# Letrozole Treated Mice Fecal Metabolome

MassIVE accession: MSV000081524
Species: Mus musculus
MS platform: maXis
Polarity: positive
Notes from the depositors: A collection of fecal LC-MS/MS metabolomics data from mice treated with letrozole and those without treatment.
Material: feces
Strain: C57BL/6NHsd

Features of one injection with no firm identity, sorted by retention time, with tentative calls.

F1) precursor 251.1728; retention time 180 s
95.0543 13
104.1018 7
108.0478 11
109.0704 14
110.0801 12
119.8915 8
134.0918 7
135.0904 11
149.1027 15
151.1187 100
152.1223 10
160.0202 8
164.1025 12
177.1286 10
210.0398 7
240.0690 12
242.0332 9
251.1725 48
Tentative composition C14H23N2O2+. This spectrum alone may not be enough to confirm it. Much of the strong signal is not assigned to this ion.

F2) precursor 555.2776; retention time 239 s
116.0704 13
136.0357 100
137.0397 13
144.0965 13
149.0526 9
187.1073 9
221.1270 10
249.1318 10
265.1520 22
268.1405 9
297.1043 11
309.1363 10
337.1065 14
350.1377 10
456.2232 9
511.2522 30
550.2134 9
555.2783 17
Small ions: 116.0704 C5H10NO2+.

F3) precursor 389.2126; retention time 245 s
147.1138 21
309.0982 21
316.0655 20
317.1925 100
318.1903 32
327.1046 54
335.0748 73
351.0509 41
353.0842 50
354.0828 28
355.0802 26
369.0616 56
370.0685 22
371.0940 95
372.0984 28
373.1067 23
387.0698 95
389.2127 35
Not annotated.

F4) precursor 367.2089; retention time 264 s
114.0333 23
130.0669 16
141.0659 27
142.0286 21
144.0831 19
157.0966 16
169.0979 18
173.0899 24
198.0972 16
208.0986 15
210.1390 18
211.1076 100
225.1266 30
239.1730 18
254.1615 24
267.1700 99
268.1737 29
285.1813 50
Small ions: 173.0899 C7H13N2O3+.

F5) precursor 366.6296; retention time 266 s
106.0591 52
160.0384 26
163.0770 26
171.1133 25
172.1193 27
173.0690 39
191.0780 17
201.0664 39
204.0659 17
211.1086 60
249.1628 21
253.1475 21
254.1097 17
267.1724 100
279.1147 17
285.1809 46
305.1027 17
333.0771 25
Unassigned.

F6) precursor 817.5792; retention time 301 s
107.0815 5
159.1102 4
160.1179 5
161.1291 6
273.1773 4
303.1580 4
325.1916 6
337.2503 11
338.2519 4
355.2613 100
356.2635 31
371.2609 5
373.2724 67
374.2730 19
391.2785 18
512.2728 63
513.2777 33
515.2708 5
Composition C48H81O10+; not identified further.

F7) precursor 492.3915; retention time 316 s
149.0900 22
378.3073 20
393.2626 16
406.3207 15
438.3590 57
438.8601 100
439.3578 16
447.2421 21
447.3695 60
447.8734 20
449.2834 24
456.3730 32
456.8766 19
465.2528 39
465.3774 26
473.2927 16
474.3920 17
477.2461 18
Losses from the precursor: HCN to 465.3774. Small ions: 149.0900 C5H13N2O3+.

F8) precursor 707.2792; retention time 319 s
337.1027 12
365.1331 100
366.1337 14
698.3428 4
Tentative composition C40H44NaO10+. Another ion of the same compound would help confirm this. Estimated probability 0.53.

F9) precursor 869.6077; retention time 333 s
185.1247 6
298.2091 32 C15H28N3O3+
299.2122 7
328.2176 7
381.2436 5
399.2576 6
411.2933 17
412.3007 8
459.3167 7
494.3355 10 C23H48N3O8+
512.3414 16 C25H46N5O6+
513.3453 6
597.4351 9
607.4115 12
625.4253 20
626.4306 6
738.5068 8
869.6043 100
C43H81N8O10+; most likely C43H80N8O10 as [M+H]+. No structure assigned. Class: Carboxylic acids and derivatives. Estimated probability 0.84.

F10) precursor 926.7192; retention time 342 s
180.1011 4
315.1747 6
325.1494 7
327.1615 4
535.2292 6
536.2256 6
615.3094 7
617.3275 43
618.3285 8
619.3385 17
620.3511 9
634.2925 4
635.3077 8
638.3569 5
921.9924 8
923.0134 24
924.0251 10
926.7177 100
Tentative composition C60H96NO6+.

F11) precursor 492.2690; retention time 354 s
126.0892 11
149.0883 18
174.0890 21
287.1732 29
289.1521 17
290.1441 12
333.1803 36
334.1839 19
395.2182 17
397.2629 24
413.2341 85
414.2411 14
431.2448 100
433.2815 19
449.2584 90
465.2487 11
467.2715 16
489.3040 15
Losses from the precursor: HNCO to 449.2584.

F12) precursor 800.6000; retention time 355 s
309.2567 5
355.2607 10 C24H35O2+
373.2719 37
374.2754 9
391.2823 66
392.2862 18
413.2642 100 C26H37O4+
414.2676 14
431.2765 6 C26H39O5+
Tentative composition C48H82NO8+. Another ion of the same compound would help confirm this. Estimated probability 0.78.

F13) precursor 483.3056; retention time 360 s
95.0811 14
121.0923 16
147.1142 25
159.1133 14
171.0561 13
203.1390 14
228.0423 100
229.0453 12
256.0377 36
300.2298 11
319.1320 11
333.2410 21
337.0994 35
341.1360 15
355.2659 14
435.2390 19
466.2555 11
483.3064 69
No annotation.

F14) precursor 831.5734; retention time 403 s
104.1023 10
141.0540 6 C7H9O3+
260.1266 8
279.1329 10
337.1032 14
365.1327 9
427.2818 100 C27H39O4+
428.2813 27
429.2802 6
499.2663 8 C29H39O7+
501.3318 6
502.2971 9
518.2739 6
519.3220 9 C28H48NaO7+
525.7702 6
613.0734 6
620.2130 8
816.3840 8
Tentative composition C50H80NaO8+. Estimated probability 0.82.

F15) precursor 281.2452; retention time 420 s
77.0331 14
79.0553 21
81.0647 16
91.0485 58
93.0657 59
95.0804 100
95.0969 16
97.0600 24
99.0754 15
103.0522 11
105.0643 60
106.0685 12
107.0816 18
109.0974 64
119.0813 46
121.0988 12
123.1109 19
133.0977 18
Not annotated.

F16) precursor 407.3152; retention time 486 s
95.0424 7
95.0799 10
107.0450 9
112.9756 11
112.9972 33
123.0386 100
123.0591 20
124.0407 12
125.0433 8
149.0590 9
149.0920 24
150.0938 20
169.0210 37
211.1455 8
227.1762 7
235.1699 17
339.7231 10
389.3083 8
Tentative composition C25H43O4+. Much of the strong signal is not assigned to this ion.

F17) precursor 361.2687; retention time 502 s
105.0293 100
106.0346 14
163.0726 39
Tentative formulas, best first: C18H37N2O5+ (49% of fragment height).

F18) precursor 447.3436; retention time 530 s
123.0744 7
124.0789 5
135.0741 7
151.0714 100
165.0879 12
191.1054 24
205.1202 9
Tentative composition C28H47O4+. This scan alone may not settle the call. Much of the strong signal is not assigned to this ion.

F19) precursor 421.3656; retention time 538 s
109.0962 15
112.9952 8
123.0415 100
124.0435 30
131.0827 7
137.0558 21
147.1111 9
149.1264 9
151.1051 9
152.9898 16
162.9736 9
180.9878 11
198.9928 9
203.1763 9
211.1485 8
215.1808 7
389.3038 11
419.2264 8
Tentative composition C27H49O3+. Much of the strong signal is not assigned to this ion.

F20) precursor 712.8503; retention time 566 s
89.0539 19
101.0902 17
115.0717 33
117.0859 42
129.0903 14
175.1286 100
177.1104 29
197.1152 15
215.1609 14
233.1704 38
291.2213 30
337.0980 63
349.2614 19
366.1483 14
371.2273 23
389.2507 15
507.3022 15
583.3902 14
Small ions: 129.0903 C7H13O2+.

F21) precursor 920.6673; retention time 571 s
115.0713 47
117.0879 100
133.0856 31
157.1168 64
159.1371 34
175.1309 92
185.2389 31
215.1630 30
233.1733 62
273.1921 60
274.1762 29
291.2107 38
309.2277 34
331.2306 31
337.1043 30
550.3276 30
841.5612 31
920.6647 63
Small ions: 159.1371 C9H19O2+.

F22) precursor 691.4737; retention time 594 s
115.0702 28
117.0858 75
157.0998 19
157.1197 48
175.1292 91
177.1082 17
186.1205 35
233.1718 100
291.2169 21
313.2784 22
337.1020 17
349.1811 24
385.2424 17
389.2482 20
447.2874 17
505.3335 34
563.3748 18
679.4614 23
Small ions: 157.0998 C12H13+.

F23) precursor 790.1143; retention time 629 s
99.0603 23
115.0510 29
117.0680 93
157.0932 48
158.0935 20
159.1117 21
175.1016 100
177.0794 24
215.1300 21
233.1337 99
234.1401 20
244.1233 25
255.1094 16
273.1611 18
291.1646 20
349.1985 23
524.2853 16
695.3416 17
Small ions: 117.0680 C9H9+.

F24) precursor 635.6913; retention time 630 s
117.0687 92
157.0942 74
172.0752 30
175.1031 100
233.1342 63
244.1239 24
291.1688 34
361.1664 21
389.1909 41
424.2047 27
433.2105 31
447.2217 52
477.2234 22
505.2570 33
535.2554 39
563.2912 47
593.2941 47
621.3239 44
Small ions: 117.0687 C9H9+.

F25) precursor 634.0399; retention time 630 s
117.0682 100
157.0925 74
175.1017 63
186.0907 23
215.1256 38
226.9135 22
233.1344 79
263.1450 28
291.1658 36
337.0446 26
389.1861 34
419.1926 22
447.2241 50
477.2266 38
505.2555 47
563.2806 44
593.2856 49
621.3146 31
Small ions: 117.0682 C9H9+.
